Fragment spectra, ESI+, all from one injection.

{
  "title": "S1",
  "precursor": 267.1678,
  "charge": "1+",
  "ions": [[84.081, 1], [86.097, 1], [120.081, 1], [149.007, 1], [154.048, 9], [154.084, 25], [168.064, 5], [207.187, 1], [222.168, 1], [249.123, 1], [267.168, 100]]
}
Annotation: [M+Na]+ of C12H24N2O3; a weak lead is Leucylleucine, CC(C)CC(N)C(=O)NC(CC(C)C)C(=O)O or something close to it. Confidence 0.53. Retention time: 111 s.
Annotated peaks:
- 267.168: C12H24N2NaO3+ (precursor)
- 168.064: C6H11NNaO3+ (C6H13N lost)
- 154.084: C6H13NNaO2+
- 154.048: C5H9NNaO3+
- 120.081: C8H10N+
Candidates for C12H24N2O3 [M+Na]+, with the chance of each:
- Leucylleucine, CC(C)CC(N)C(=O)NC(CC(C)C)C(=O)O (0.53)
- H-Ile-Leu-OH, CCC(C)C(N)C(=O)NC(CC(C)C)C(=O)O (0.08)
- something else (0.39)

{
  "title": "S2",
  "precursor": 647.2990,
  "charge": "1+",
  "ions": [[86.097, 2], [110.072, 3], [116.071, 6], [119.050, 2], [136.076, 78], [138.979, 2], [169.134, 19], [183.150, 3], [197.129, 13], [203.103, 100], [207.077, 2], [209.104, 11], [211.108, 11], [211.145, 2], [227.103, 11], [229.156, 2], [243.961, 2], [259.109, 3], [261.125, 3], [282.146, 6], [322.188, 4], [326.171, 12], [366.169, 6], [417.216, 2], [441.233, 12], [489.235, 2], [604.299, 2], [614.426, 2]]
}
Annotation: Low-mass fragments fit 169.134 C9H17N2O+, 136.076 C8H10NO+, 116.071 C5H10NO2+. Commonly read as 136.076 (tyrosine immonium), though other structures fit. Retention time: 141 s.

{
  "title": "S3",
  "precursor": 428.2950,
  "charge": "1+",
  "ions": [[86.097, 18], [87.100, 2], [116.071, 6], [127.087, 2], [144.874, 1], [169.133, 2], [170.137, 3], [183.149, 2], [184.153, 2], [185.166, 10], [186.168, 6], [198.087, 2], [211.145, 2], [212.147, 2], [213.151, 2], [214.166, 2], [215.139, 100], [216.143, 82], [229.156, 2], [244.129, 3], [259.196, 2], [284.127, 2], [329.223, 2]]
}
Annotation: Best ion formula, uncertain: C21H39N4O5+. What was isolated is the M+1 isotope of that ion. Confidence 0.62. Retention time: 137 s.

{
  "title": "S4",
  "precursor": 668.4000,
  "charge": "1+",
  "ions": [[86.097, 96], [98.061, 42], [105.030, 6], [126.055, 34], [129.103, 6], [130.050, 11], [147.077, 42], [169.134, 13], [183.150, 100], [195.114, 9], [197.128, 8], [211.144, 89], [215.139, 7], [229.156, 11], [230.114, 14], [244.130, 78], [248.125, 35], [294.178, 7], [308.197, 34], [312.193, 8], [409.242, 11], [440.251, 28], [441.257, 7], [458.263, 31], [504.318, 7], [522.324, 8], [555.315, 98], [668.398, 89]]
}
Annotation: [M+H]+ of C31H53N7O9; a weak lead is CCC(C)C(N)C(=O)N1CCCC1C(=O)N1CCCC1C(=O)NC(CC(C)C)C(=O)NC(C(=O)NC(CCC(N)=O)C(=O)O)C(C)O or something close to it. Confidence 0.52. Retention time: 131 s.
Annotated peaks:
- 668.398: C31H54N7O9+ (precursor)
- 555.315: C25H43N6O8+
- 522.324: C21H44N7O8+
- 458.263: C20H36N5O7+
- 440.251: C20H34N5O6+
- 308.197: C16H26N3O3+
- 294.178: C10H24N5O5+
- 229.156: C11H21N2O3+
- 215.139: C10H19N2O3+
- 211.144: C11H19N2O2+
- 197.128: C10H17N2O2+
- 195.114: C10H15N2O2+
- 183.150: C10H19N2O+
- 169.134: C9H17N2O+
- 147.077: C5H11N2O3+
- 130.050: C5H8NO3+
- 129.103: C6H13N2O+
- 126.055: C6H8NO2+
- 105.030: C2H5N2O3+
- 98.061: C5H8NO+
- 86.097: C5H12N+
Candidates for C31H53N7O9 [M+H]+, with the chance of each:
- CCC(C)C(N)C(=O)N1CCCC1C(=O)N1CCCC1C(=O)NC(CC(C)C)C(=O)NC(C(=O)NC(CCC(N)=O)C(=O)O)C(C)O (0.24)
- something else (0.76)

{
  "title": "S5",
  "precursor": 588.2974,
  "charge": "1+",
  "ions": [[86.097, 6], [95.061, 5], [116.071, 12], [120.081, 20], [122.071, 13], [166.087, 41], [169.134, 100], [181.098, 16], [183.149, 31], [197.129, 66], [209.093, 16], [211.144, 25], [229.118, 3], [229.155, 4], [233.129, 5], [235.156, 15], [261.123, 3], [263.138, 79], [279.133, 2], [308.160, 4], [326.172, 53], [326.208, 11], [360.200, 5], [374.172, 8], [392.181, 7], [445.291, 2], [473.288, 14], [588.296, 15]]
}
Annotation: Low-mass fragments fit 169.134 C9H17N2O+, 122.071 C6H8N3+, 120.081 C8H10N+, 116.071 C5H10NO2+, 95.061 C5H7N2+, 86.097 C5H12N+. Commonly read as 120.081 (phenylalanine immonium), though other structures fit. Retention time: 148 s.

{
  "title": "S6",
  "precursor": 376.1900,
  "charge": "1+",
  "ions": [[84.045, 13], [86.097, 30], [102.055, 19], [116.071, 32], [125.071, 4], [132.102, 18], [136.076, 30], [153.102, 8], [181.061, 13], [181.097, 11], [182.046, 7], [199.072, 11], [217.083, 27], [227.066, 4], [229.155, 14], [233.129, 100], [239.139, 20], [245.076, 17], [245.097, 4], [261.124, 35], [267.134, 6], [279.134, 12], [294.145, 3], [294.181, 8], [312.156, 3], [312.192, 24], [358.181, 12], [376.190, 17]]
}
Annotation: Mass differences fit H2O to 358.181. Formula candidates: C16H30N3O5S+ (score 0.73, explains 95%). Top candidate: [M+H]+ of C16H29N3O5S. Assuming C16H30N3O5S+: peaks explained: 358.181 C16H28N3O4S+, 312.192 C15H26N3O4+, 294.181 C15H24N3O3+, 279.134 C14H19N2O4+, 267.134 C13H19N2O4+, 261.124 C14H17N2O3+, 239.139 C12H19N2O3+, 233.129 C13H17N2O2+, 229.155 C11H21N2O3+, 217.083 C8H13N2O5+, 199.072 C8H11N2O4+, 182.046 C8H8NO4+, 181.097 C9H13N2O2+, 181.061 C8H9N2O3+, 153.102 C8H13N2O+, 136.076 C8H10NO+, 132.102 C6H14NO2+, 125.071 C6H9N2O+, 116.071 C5H10NO2+, 102.055 C4H8NO2+, 86.097 C5H12N+, 84.045 C4H6NO+. Retention time: 70 s.

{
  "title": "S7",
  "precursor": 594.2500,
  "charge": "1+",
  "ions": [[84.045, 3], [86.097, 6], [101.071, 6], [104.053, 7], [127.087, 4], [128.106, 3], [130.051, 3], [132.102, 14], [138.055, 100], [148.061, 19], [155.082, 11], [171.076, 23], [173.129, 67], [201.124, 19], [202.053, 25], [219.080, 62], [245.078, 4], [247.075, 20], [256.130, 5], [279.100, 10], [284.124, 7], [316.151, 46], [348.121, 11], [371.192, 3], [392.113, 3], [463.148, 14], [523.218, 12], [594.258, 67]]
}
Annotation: Low-mass fragments fit 173.129 C8H17N2O2+, 171.076 C7H11N2O3+, 155.082 C7H11N2O2+, 138.055 C7H8NO2+, 132.102 C6H14NO2+, 101.071 C4H9N2O+, 86.097 C5H12N+. Formula candidates: C24H40N3O14+ (score 0.27, explains 93%). Retention time: 90 s.

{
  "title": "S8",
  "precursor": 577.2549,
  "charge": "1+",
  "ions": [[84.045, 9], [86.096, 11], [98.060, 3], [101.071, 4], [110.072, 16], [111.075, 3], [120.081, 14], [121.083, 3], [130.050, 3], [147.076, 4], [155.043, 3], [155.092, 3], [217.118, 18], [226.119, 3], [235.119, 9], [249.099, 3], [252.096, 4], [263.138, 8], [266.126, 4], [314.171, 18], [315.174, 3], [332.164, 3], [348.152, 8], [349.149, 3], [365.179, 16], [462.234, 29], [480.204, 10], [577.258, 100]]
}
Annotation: Low-mass fragments fit 155.092 C6H11N4O+, 147.076 C5H11N2O3+, 130.050 C5H8NO3+, 120.081 C8H10N+, 110.072 C5H8N3+, 101.071 C4H9N2O+, 98.060 C5H8NO+, 86.096 C5H12N+, 84.045 C4H6NO+. Commonly read as 120.081 (phenylalanine immonium), 110.072 (histidine immonium), 86.096 (leucine or isoleucine immonium), though other structures fit. Retention time: 113 s.

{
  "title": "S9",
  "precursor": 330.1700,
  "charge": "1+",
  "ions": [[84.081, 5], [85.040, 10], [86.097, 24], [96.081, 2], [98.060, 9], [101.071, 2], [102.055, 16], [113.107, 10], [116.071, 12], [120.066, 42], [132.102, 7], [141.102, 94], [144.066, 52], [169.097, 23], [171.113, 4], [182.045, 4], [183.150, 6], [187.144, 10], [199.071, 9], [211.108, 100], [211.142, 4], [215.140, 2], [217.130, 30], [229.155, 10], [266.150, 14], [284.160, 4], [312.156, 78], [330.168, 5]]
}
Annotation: Best ion formula, uncertain: C19H24NO4+. A better scan would help confirm this. Retention time: 95 s.

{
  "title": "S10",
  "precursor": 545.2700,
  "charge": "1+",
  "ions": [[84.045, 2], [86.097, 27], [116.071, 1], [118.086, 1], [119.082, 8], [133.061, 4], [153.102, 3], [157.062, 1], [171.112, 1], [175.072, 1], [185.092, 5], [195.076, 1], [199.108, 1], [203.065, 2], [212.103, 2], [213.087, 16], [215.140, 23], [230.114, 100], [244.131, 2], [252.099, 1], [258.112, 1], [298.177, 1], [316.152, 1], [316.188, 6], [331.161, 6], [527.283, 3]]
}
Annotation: Low-mass fragments fit 119.082 C4H11N2O2+, 86.097 C5H12N+. Commonly read as 86.097 (leucine or isoleucine immonium), though other structures fit. Retention time: 80 s.

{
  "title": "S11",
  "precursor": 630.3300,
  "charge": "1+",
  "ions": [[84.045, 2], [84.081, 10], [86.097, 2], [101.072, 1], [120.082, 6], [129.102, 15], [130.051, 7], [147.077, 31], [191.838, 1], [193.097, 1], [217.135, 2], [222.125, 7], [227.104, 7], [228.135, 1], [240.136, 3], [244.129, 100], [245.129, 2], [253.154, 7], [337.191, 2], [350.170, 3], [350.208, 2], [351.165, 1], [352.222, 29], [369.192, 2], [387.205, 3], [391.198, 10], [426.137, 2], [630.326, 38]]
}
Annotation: Low-mass fragments fit 147.077 C5H11N2O3+, 130.051 C5H8NO3+, 129.102 C6H13N2O+, 84.081 C5H10N+. Retention time: 121 s.

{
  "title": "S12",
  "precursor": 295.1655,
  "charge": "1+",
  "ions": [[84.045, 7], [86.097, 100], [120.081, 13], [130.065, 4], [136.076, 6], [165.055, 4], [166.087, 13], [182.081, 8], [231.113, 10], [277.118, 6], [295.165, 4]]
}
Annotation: [M+H]+ of C15H22N2O4; a weak lead is H-Leu-Tyr-OH, CC(C)CC(N)C(=O)NC(Cc1ccc(O)cc1)C(=O)O or something close to it. Likely class: Carboxylic acids and derivatives. Confidence 0.56. Retention time: 78 s.
Annotated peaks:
- 295.165: C15H23N2O4+ (precursor)
- 231.113: C13H15N2O2+ (C2H8O2 lost)
- 182.081: C9H12NO3+
- 166.087: C9H12NO2+
- 136.076: C8H10NO+
- 120.081: C8H10N+
- 86.097: C5H12N+
- 84.045: C4H6NO+
Candidates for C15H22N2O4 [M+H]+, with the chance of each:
- H-Leu-Tyr-OH, CC(C)CC(N)C(=O)NC(Cc1ccc(O)cc1)C(=O)O (0.56)
- Ile-Tyr, CCC(C)C(N)C(=O)NC(Cc1ccc(O)cc1)C(=O)O (0.11)
- something else (0.33)

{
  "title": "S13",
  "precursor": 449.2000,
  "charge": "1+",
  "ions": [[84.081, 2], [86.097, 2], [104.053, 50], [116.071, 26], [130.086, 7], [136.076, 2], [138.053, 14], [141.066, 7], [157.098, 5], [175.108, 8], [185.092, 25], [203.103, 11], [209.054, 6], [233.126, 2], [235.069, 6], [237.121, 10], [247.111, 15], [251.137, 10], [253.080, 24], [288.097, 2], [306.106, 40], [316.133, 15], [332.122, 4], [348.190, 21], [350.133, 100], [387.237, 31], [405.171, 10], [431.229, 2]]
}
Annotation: Low-mass fragments fit 141.066 C6H9N2O2+, 130.086 C6H12NO2+, 116.071 C5H10NO2+. Retention time: 102 s.

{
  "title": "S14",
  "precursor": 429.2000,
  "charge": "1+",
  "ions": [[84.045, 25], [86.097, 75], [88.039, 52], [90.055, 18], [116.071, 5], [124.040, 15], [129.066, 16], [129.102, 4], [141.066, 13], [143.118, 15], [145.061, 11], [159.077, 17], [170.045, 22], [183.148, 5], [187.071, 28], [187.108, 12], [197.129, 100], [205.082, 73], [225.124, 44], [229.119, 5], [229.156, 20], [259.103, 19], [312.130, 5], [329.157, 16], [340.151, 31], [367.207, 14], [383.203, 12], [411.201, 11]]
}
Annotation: Low-mass fragments fit 159.077 C6H11N2O3+, 145.061 C5H9N2O3+, 143.118 C7H15N2O+, 141.066 C6H9N2O2+, 129.066 C5H9N2O2+, 124.040 C6H6NO2+, 116.071 C5H10NO2+, 90.055 C3H8NO2+, 88.039 C3H6NO2+, 86.097 C5H12N+, 84.045 C4H6NO+. Commonly read as 86.097 (leucine or isoleucine immonium), 84.045 (glutamate or glutamine fragment), though other structures fit. Retention time: 119 s.

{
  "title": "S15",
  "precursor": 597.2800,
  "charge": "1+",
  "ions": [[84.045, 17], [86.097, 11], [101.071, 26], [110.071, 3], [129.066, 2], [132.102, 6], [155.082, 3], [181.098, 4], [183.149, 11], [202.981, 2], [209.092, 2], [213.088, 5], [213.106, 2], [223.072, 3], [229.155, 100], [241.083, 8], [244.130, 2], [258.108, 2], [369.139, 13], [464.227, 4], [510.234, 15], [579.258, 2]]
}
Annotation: Low-mass fragments fit 132.102 C6H14NO2+, 101.071 C4H9N2O+, 86.097 C5H12N+, 84.045 C4H6NO+. Commonly read as 84.045 (glutamate or glutamine fragment), though other structures fit. Retention time: 122 s.

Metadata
Sample origin: Bacillus
MS platform: Q Exactive
Medium: M solid medium
Strain: 6639
Setting: 30 C incubation
Dataset: Bacillus 6639
Keywords: Bacillus 6639
